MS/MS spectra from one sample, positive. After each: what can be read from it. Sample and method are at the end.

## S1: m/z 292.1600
67.055[5] [C5H7+] | 69.070[13] [C5H9+] | 70.065[15] [C4H8N+] | 72.081[14] [C4H10N+] | 81.070[12] [C6H9+] | 83.086[13] [C6H11+] | 84.045[4] [C4H6NO+] | 84.081[8] [C5H10N+] | 85.065[4] [C5H9O+] | 86.097[20] [C5H12N+] | 93.070[12] [C7H9+ loss of C6H17NO4S] | 95.085[13] [C7H11+ loss of C6H15NO4S] | 97.066[5] [C6H9O+ loss of C7H17NO3S] | 105.071[4] [C8H9+ loss of C5H17NO4S] | 107.050[7] [C7H7O+ loss of C6H19NO3S] | 107.086[11] [C8H11+ loss of C5H15NO4S] | 109.101[15] [C8H13+ loss of C5H13NO4S] | 111.082[7] [C7H11O+ loss of C6H15NO3S] | 119.087[4] | 120.082[5] | 121.101[14] [C9H13+ loss of C4H13NO4S] | 123.082[5] | 123.117[9] [C9H15+ loss of C4H11NO4S] | 126.022[100] [C2H8NO3S+ loss of C11H18O] | 133.066[4] [C9H9O+ loss of C4H17NO3S] | 133.103[5] | 143.096[6] | 147.082[7] | 149.133[14] [C11H17+ loss of C2H9NO4S] | 166.089[5] [C6H16NO2S+ loss of C7H10O2] | 167.144[12] [C11H19O+ loss of C2H7NO3S] | 202.110[5] | 204.102[12] | 229.159[11] | 275.171[7] | 292.162[25]
ID: Tentatively the lipid FA 11:1 amide of taurine (C13H25NO4S, [M+H]+). It comes off at 2.6 min.

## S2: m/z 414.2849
69.071[6] [C5H9+] | 70.065[32] [C4H8N+] | 72.081[14] [C4H10N+] | 81.070[15] [C6H9+] | 84.082[7] [C5H10N+] | 85.029[36] [C4H5O2+] | 86.097[100] [C5H12N+] | 93.071[8] [C7H9+] | 95.086[9] [C7H11+] | 99.082[12] [C6H11O+] | 103.039[15] [C4H7O3+] | 107.087[11] | 109.102[6] [C8H13+] | 119.087[8] | 120.081[12] [C8H10N+] | 121.103[7] | 126.024[14] | 131.087[6] | 132.104[6] | 133.103[6] | 143.120[19] | 145.103[6] | 147.118[6] | 148.006[9] | 157.052[6] | 159.119[7] | 163.150[11] | 171.117[13] [C13H15+] | 173.135[7] | 191.146[8] | 229.159[8] | 245.186[13] | 284.202[7] [C19H26NO+ loss of C3H14O5] | 299.199[8] [C20H27O2+ loss of C2H13NO4] | 315.201[7] | 343.234[6]
ID: Tentative composition C22H40NO6+. It comes off at 2.9 min.

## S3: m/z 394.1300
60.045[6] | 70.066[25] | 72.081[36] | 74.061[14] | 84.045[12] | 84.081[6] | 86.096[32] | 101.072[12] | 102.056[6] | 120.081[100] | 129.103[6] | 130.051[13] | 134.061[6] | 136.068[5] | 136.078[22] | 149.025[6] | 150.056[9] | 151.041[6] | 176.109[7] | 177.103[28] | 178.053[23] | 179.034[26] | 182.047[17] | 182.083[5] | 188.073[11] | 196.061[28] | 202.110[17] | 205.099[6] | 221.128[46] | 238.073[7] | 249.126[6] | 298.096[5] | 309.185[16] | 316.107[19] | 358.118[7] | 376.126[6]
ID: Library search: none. Formula: undetermined. Fragments with one fitting formula: 129.103 C6H13N2O+, 120.081 C8H10N+, 102.056 C4H8NO2+, 101.072 C4H9N2O+, 86.096 C5H12N+, 84.081 C5H10N+, 84.045 C4H6NO+, 74.061 C3H8NO+, 72.081 C4H10N+, 70.066 C4H8N+, 60.045 C2H6NO+. Possible markers: 120.081 (phenylalanine immonium), 86.096 (leucine or isoleucine immonium), 70.066 (proline immonium). It comes off at 1.1 min.

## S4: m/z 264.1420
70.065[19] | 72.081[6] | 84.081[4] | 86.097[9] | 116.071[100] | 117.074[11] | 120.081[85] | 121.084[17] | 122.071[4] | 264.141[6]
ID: Tentative composition C14H19N2O3+. The selected precursor is its M+1 isotope peak. It comes off at 2.1 min.

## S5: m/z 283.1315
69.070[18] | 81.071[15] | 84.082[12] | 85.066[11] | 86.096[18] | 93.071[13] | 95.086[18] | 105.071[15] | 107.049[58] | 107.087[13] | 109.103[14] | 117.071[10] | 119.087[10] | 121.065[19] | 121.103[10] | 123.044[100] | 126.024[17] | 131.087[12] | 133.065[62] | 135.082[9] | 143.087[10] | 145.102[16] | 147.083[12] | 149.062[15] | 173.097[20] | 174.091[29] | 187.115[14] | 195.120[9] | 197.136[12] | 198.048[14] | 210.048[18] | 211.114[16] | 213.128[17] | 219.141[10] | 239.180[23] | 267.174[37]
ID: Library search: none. Formula: undetermined. Fragments with one fitting formula: 145.102 C11H13+, 117.071 C9H9+, 107.087 C8H11+, 105.071 C8H9+, 95.086 C7H11+, 93.071 C7H9+, 86.096 C5H12N+, 85.066 C5H9O+, 84.082 C5H10N+, 81.071 C6H9+, 69.070 C5H9+. Possible markers: 86.096 (leucine or isoleucine immonium). It comes off at 2.9 min.

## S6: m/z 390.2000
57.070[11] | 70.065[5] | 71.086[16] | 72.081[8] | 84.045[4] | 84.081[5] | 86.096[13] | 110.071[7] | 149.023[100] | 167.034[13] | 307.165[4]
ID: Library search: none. Formula: undetermined. Fragments with one fitting formula: 86.096 C5H12N+, 72.081 C4H10N+, 71.086 C5H11+, 57.070 C4H9+. It comes off at 1.2 min.

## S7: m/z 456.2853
70.065[89] [C4H8N+] | 71.069[4] | 72.081[33] [C4H10N+] | 84.045[8] [C4H6NO+] | 84.081[12] [C5H10N+] | 86.097[100] [C5H12N+] | 87.056[4] [C3H7N2O+] | 101.072[5] [C4H9N2O+] | 102.056[5] [C4H8NO2+] | 104.054[4] | 110.071[10] [C5H8N3+] | 116.071[7] [C5H10NO2+] | 120.081[11] [C8H10N+] | 127.087[8] [C6H11N2O+] | 129.102[7] [C6H13N2O+] | 130.088[5] | 132.103[5] | 136.076[11] [C8H10NO+] | 143.120[13] | 147.115[5] | 155.082[25] [C7H11N2O2+] | 156.077[9] [C6H10N3O2+] | 171.116[7] [C13H15+] | 183.150[9] [C10H19N2O+] | 184.111[4] | 200.140[12] [C9H18N3O2+] | 211.148[5] [C16H19+] | 212.103[55] [C9H14N3O3+] | 213.090[5] | 213.109[6] | 215.143[4] [C15H19O+] | 228.135[11] [C10H18N3O3+] | 229.155[20] [C11H21N2O3+] | 297.191[26] [C14H25N4O3+ loss of C7H13NO3] | 325.186[20] [C15H25N4O4+ loss of C6H13NO2] | 456.284[20] [precursor]
ID: Likely formula C21H37N5O6 ([M+H]+, ion C21H38N5O6+). It comes off at 2.4 min.

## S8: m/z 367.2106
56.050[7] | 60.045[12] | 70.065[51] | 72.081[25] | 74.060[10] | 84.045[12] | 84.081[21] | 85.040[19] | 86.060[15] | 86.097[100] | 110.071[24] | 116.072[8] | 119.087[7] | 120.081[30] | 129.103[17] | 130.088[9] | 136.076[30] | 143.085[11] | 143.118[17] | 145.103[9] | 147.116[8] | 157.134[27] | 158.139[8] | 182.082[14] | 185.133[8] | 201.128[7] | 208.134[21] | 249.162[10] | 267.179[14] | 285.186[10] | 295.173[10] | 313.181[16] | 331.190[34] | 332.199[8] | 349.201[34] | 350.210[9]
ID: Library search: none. Formula: undetermined. Losses from the precursor: H2O to 349.201, 2 H2O to 331.190, 3 H2O to 313.181. Fragments with one fitting formula: 120.081 C8H10N+, 86.097 C5H12N+, 86.060 C4H8NO+, 85.040 C3H5N2O+, 84.081 C5H10N+, 84.045 C4H6NO+, 74.060 C3H8NO+, 72.081 C4H10N+, 70.065 C4H8N+, 60.045 C2H6NO+, 56.050 C3H6N+. Possible markers: 120.081 (phenylalanine immonium), 86.097 (leucine or isoleucine immonium), 84.081 (lysine or pipecolate immonium). It comes off at 2.0 min.

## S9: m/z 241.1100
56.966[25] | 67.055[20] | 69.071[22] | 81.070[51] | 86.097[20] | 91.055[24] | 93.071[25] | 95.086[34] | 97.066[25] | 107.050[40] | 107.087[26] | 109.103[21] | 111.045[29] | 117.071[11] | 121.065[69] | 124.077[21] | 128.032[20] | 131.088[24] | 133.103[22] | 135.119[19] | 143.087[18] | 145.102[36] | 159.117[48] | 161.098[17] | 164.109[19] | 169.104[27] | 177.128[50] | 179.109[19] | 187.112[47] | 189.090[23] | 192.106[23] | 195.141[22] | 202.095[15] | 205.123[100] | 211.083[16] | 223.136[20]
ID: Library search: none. Formula: undetermined. Fragments with one fitting formula: 159.117 C12H15+, 145.102 C11H13+, 117.071 C9H9+, 111.045 C6H7O2+, 107.087 C8H11+, 107.050 C7H7O+, 97.066 C6H9O+, 95.086 C7H11+, 93.071 C7H9+, 91.055 C7H7+, 86.097 C5H12N+, 81.070 C6H9+, 69.071 C5H9+, 67.055 C5H7+. Possible markers: 91.055 (benzyl or tropylium), 86.097 (leucine or isoleucine immonium). It comes off at 2.6 min.

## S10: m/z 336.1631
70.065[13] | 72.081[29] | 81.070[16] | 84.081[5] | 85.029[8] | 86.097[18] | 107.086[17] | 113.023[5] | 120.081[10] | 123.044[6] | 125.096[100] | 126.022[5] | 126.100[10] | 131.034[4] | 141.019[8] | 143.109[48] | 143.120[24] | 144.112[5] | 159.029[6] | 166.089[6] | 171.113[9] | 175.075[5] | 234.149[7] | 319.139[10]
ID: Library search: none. Formula: undetermined. Fragments with one fitting formula: 120.081 C8H10N+, 113.023 C5H5O3+, 107.086 C8H11+, 86.097 C5H12N+, 85.029 C4H5O2+, 84.081 C5H10N+, 81.070 C6H9+, 72.081 C4H10N+, 70.065 C4H8N+. Possible markers: 86.097 (leucine or isoleucine immonium). It comes off at 2.1 min.

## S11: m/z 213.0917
56.965[8] | 81.071[5] [C6H9+ loss of C8H4O2] | 88.076[7] | 91.054[11] [C7H7+ loss of C7H6O2] | 103.054[7] [C8H7+ loss of C6H6O2] | 107.049[40] [C7H7O+ loss of C7H6O] | 121.029[6] [C7H5O2+ loss of C7H8] | 135.044[100] [C8H7O2+ loss of C6H6] | 136.048[10] | 163.079[5] | 167.085[8] [C13H11+ loss of CH2O2] | 180.081[9] | 189.086[7] | 213.091[95] [precursor]
ID: Tentatively Pinosylvin, Oc1cc(O)cc(C=Cc2ccccc2)c1 (C14H12O2, [M+H]+). It comes off at 2.9 min.
Possible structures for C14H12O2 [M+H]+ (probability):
Pinosylvin, Oc1cc(O)cc(C=Cc2ccccc2)c1: 0.59
2-phenyl-2,3-dihydro-1-benzofuran-4-ol, Oc1cccc2c1CC(c1ccccc1)O2: 0.04
none of these: 0.37

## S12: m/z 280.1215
70.066[11] [C4H8N+] | 71.086[5] [C5H11+] | 72.082[5] [C4H10N+] | 81.070[51] [C6H9+ loss of C5H13NO5S] | 84.081[8] [C5H10N+ loss of C6H12O5S] | 86.097[22] [C5H12N+ loss of C6H10O5S] | 97.065[6] [C6H9O+ loss of C5H13NO4S] | 99.080[26] [C6H11O+ loss of C5H11NO4S] | 109.103[4] | 116.072[5] | 120.081[15] [C8H10N+ loss of C3H12O5S] | 121.103[5] | 124.076[15] [C7H10NO+ loss of C4H12O4S] | 126.022[100] [C2H8NO3S+ loss of C9H14O2] | 155.107[47] [C9H15O2+ loss of C2H7NO3S] | 156.112[4] | 181.125[6] | 211.112[10] | 280.121[12] [precursor]
ID: Likely formula C11H21NO5S ([M+H]+, ion C11H22NO5S+). It comes off at 2.4 min.

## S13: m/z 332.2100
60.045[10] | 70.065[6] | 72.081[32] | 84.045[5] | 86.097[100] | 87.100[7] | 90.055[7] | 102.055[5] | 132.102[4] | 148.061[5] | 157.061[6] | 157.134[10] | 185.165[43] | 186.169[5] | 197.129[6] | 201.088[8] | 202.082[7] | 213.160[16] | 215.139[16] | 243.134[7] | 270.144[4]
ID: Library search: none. Formula: undetermined. Fragments with one fitting formula: 102.055 C4H8NO2+, 90.055 C3H8NO2+, 86.097 C5H12N+, 72.081 C4H10N+, 70.065 C4H8N+, 60.045 C2H6NO+. Possible markers: 86.097 (leucine or isoleucine immonium). It comes off at 0.7 min.

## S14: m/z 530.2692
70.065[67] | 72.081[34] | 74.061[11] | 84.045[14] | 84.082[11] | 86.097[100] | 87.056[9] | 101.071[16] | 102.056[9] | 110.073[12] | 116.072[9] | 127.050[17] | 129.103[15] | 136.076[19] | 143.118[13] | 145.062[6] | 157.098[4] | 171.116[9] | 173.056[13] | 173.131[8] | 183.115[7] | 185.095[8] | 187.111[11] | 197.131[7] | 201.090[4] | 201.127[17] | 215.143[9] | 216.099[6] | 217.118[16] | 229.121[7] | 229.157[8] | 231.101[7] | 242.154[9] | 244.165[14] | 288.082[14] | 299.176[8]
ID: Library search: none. Formula: undetermined. Fragments with one fitting formula: 116.072 C5H10NO2+, 102.056 C4H8NO2+, 101.071 C4H9N2O+, 87.056 C3H7N2O+, 86.097 C5H12N+, 84.082 C5H10N+, 84.045 C4H6NO+, 74.061 C3H8NO+, 72.081 C4H10N+, 70.065 C4H8N+. Possible markers: 86.097 (leucine or isoleucine immonium), 70.065 (proline immonium). It comes off at 1.9 min.

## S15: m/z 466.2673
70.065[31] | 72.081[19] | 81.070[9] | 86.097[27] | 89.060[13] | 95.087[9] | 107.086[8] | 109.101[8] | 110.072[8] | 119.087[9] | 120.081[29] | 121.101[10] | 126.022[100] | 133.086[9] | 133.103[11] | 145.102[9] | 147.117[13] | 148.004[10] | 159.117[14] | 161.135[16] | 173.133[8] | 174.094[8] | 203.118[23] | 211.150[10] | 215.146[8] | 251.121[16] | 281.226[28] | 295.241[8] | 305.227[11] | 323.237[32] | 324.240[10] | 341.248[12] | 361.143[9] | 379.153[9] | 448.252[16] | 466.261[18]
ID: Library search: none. Formula: undetermined. Fragments with one fitting formula: 173.133 C13H17+, 159.117 C12H15+, 147.117 C11H15+, 145.102 C11H13+, 121.101 C9H13+, 120.081 C8H10N+, 109.101 C8H13+, 107.086 C8H11+, 95.087 C7H11+, 89.060 C4H9O2+, 86.097 C5H12N+, 81.070 C6H9+, 72.081 C4H10N+, 70.065 C4H8N+. Possible markers: 120.081 (phenylalanine immonium), 86.097 (leucine or isoleucine immonium), 70.065 (proline immonium). It comes off at 2.9 min.

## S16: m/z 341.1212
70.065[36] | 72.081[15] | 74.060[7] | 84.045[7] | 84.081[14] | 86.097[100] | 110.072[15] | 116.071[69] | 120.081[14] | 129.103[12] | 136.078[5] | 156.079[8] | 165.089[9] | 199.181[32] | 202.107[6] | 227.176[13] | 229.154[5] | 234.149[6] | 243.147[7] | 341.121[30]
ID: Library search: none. Formula: undetermined. Fragments with one fitting formula: 120.081 C8H10N+, 116.071 C5H10NO2+, 86.097 C5H12N+, 84.081 C5H10N+, 84.045 C4H6NO+, 74.060 C3H8NO+, 72.081 C4H10N+, 70.065 C4H8N+. Possible markers: 86.097 (leucine or isoleucine immonium), 70.065 (proline immonium). It comes off at 2.2 min.

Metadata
Organism or sample type: Mus musculus
Mass spectrometer: Q Exactive
Preparation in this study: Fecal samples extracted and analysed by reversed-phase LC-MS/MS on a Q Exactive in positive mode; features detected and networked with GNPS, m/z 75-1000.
Sample metadata: time: age 10.5 weeks; genotype: Ldlr knockout; health: healthy; material: feces; method: RPLC positive mode Q Exactive; medium: high-fat diet; treatment: air (control)
Title: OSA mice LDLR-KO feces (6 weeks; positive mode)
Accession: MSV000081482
